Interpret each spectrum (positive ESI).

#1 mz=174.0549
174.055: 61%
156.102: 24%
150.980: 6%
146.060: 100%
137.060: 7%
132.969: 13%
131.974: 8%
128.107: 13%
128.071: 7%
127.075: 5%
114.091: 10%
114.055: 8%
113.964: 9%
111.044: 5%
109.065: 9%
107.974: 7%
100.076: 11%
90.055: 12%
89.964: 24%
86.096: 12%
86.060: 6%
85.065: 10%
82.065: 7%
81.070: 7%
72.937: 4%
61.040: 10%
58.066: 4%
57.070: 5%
Ion C10H8NO2+, likely [M+H]+ of C10H7NO2; structure open. It comes off at 1.2 min.

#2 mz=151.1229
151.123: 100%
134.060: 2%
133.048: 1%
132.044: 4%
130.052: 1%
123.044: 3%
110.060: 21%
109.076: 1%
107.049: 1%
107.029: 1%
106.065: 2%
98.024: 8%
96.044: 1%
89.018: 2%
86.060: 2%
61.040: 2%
Ion formula probably C9H15N2+. This spectrum alone may not be enough to confirm it. It comes off at 0.7 min.

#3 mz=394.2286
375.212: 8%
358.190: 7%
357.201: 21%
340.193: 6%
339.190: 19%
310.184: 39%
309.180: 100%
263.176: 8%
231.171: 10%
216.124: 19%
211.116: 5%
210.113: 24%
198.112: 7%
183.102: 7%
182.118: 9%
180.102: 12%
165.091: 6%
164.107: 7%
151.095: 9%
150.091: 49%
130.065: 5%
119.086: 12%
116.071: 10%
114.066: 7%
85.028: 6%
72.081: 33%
Tentative formulas, best first: C15H32N5O7+ 0.12. By mass alone: 165.091 C10H13O2+, 164.107 C10H14NO+, 150.091 C9H12NO+, 130.065 C9H8N+, 119.086 C9H11+, 116.071 C5H10NO2+, 114.066 C4H8N3O+, 85.028 C4H5O2+, 72.081 C4H10N+. It comes off at 1.2 min.

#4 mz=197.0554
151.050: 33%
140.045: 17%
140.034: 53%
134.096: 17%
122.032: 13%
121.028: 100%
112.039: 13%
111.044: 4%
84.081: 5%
Tentatively 2-[(3-hydroxypyridine-2-carbonyl)amino]acetic acid, O=C(O)CNC(=O)c1ncccc1O (C8H8N2O4, [M+H]+). Class: Carboxylic acids and derivatives. (p = 0.56). It comes off at 0.8 min.
Fragment ions: m/z 151.050 C7H7N2O2+ loss of CH2O2; m/z 140.034 C6H6NO3+ loss of C2H3NO; m/z 121.028 C7H5O2+ loss of CH4N2O2; m/z 112.039 C5H6NO2+ loss of C3H3NO2; m/z 111.044 C6H7O2+ loss of C2H2N2O2
Candidates for C8H8N2O4 [M+H]+, with the chance of each: 2-[(3-hydroxypyridine-2-carbonyl)amino]acetic acid, O=C(O)CNC(=O)c1ncccc1O: 56%; something else: 44%

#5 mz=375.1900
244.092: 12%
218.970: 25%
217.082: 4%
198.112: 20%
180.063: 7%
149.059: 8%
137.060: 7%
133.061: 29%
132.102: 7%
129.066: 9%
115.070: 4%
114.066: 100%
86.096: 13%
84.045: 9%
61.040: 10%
By mass alone: 132.102 C6H14NO2+, 129.066 C5H9N2O2+, 114.066 C4H8N3O+, 86.096 C5H12N+, 84.045 C4H6NO+. It comes off at 0.8 min.

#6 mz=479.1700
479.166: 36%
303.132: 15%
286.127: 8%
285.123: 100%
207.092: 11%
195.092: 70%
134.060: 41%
No annotation. It comes off at 1.1 min.

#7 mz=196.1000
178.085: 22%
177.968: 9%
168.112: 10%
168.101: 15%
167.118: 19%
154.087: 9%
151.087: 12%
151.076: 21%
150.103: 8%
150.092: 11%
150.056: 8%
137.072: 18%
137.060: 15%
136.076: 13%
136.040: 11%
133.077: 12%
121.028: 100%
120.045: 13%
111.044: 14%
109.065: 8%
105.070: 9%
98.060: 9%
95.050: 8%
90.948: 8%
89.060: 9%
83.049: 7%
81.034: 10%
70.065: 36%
By mass alone: 89.060 C4H9O2+. It comes off at 1.0 min.

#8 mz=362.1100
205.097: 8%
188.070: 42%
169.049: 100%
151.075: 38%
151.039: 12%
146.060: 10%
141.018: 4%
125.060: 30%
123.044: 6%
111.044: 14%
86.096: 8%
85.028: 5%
By mass alone: 169.049 C8H9O4+, 125.060 C7H9O2+, 123.044 C7H7O2+, 111.044 C6H7O2+, 86.096 C5H12N+. It comes off at 0.8 min.

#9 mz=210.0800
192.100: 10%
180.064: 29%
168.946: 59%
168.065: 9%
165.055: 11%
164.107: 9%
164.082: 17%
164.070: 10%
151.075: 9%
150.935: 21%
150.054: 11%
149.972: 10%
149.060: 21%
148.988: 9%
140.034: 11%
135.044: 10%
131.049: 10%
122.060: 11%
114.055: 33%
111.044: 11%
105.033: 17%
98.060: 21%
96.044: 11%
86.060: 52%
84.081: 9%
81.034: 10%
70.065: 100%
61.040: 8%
By mass alone: 86.060 C4H8NO+, 84.081 C5H10N+, 70.065 C4H8N+. Possible markers: 70.065 (proline immonium). It comes off at 1.0 min.

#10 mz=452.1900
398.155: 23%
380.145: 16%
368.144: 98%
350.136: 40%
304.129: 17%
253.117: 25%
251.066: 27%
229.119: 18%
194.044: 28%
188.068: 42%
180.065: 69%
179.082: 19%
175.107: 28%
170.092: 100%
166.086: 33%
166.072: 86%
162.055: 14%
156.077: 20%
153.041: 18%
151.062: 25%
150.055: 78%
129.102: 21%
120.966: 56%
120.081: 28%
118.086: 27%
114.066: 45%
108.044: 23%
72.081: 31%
Tentative formulas, best first: C21H27N5NaO5+ 0.21. By mass alone: 170.092 C7H12N3O2+, 166.072 C6H8N5O+, 156.077 C6H10N3O2+, 129.102 C6H13N2O+, 120.081 C8H10N+, 118.086 C5H12NO2+, 114.066 C4H8N3O+, 108.044 C6H6NO+, 72.081 C4H10N+. Possible markers: 120.081 (phenylalanine immonium). It comes off at 0.5 min.

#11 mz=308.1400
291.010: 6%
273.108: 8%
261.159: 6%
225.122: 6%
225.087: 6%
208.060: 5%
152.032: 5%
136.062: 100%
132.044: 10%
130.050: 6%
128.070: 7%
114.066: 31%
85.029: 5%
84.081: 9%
By mass alone: 136.062 C5H6N5+, 128.070 C6H10NO2+, 114.066 C4H8N3O+, 84.081 C5H10N+. Possible markers: 136.062 (protonated adenine). It comes off at 0.7 min.

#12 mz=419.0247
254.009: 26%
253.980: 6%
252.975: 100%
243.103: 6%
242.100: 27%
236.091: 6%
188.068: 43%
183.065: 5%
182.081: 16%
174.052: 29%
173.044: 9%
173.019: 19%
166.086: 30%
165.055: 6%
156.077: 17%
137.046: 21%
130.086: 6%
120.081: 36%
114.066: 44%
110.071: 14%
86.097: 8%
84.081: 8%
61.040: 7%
By mass alone: 156.077 C6H10N3O2+, 137.046 C5H5N4O+, 130.086 C6H12NO2+, 120.081 C8H10N+, 114.066 C4H8N3O+, 110.071 C5H8N3+, 86.097 C5H12N+, 84.081 C5H10N+. Possible markers: 120.081 (phenylalanine immonium). It comes off at 0.5 min.

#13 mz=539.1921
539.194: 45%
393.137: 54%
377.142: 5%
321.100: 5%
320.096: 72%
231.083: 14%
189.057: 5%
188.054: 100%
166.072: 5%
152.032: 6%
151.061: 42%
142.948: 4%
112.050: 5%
Ion formula probably C22H31N6O8S+. Another ion of the same compound would help confirm this. (p = 0.50). It comes off at 0.4 min.
Fragment ions: m/z 539.194 C22H31N6O8S+ precursor; m/z 188.054 C5H8N4O4+•; m/z 166.072 C6H8N5O+; m/z 151.061 C6H7N4O+; m/z 112.050 C4H6N3O+

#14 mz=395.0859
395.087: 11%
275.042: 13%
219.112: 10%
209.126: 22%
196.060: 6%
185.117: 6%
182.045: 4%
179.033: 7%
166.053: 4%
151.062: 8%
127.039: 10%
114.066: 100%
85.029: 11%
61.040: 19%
Tentative formulas, best first: C12H19N4O9S+ 0.30. By mass alone: 151.062 C6H7N4O+, 127.039 C6H7O3+, 114.066 C4H8N3O+, 85.029 C4H5O2+. It comes off at 0.7 min.

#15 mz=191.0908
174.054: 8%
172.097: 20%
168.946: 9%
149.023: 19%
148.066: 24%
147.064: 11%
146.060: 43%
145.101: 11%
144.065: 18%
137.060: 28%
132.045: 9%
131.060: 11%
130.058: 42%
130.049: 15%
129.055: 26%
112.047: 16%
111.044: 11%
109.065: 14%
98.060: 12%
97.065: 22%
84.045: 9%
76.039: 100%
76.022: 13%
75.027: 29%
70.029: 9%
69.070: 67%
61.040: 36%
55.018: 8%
Ion C8H15O5+, likely [M+H]+ of C8H14O5; structure open. Some main peaks are unassigned, so the spectrum may be mixed. It comes off at 0.8 min.

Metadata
Organism: Homo sapiens
Mass spectrometer: Q Exactive
Preparation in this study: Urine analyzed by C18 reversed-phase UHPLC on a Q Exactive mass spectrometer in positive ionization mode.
Sample: material: urine; clinical group: type 1 diabetes; method: C18 RP-UHPLC positive mode, Q Exactive
Study: SEED Grants - - Urine
Tags: GNPS, Urine, SEED Grants, Metabolomics
